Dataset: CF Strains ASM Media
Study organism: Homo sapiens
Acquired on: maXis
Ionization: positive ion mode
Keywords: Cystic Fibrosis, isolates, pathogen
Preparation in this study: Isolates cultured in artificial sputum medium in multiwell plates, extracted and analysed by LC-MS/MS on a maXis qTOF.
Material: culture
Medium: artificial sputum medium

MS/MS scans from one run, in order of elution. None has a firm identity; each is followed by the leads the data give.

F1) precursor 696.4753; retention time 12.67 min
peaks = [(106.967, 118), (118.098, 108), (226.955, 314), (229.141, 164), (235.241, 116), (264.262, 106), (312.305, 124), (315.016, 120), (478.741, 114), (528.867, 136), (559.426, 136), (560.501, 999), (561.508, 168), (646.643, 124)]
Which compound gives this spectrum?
Fragments with one fitting formula: 118.098 C4H12N3O+.

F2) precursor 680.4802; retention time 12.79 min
peaks = [(439.209, 191), (495.269, 485, "C30H40O4P+"), (495.350, 141), (496.272, 609), (551.330, 840, "C34H48O4P+"), (552.332, 355), (560.511, 190), (607.390, 999, "C38H56O4P+"), (608.394, 410), (609.397, 177), (663.457, 400, "C42H64O4P+"), (664.461, 252), (677.408, 357), (678.417, 185)]
Identity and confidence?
Tentatively Tris(2,4-di-tert-butylphenyl)phosphate, CC(C)(C)c1ccc(OP(=O)(Oc2ccc(C(C)(C)C)cc2C(C)(C)C)Oc2ccc(C(C)(C)C)cc2C(C)(C)C)c(C(C)(C)C)c1 or a related isomer (C42H63O4P, [M+NH4]+). (p = 0.58).
Candidates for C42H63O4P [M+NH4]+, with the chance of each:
- Tris(2,4-di-tert-butylphenyl)phosphate, CC(C)(C)c1ccc(OP(=O)(Oc2ccc(C(C)(C)C)cc2C(C)(C)C)Oc2ccc(C(C)(C)C)cc2C(C)(C)C)c(C(C)(C)C)c1 (43%)
- something else (57%)

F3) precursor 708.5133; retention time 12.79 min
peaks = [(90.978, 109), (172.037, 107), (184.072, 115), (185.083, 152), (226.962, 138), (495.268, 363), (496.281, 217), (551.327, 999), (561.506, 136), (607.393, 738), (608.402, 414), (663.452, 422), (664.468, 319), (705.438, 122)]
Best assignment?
Neutral losses: C2H7N to 663.452.

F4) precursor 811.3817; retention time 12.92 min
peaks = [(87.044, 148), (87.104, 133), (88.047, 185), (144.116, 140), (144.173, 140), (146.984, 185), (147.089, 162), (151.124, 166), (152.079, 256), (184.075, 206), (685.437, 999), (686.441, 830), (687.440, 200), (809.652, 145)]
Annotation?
Fragments with one fitting formula: 151.124 C9H15N2+, 87.044 C4H7O2+.

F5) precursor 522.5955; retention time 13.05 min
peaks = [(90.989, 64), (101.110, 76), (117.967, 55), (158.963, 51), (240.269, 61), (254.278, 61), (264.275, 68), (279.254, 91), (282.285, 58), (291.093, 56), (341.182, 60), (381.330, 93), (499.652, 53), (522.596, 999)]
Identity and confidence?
Ion formula probably C36H76N+. A better scan would help confirm this.

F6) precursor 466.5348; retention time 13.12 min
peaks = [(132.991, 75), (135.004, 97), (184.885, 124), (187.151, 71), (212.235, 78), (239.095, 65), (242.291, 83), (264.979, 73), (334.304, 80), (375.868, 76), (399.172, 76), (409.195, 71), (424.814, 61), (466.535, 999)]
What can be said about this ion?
Ion formula probably C32H68N+. A better scan would help confirm this.

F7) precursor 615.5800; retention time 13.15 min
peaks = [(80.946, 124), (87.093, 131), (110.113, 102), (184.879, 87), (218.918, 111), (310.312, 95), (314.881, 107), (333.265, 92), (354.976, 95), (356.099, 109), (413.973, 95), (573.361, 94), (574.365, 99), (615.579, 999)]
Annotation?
Ion formula probably C38H76N2NaO2+. Another ion of the same compound would help confirm this.

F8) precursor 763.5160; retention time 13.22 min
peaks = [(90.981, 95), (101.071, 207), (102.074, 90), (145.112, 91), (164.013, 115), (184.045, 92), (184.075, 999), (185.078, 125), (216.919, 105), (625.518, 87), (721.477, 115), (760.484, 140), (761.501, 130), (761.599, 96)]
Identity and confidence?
Fragments with one fitting formula: 101.071 C4H9N2O+.

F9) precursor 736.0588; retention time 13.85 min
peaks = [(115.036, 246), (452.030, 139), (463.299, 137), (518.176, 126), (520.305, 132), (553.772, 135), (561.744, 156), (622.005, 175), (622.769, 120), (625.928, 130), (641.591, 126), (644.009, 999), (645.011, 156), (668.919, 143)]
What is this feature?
No annotation.
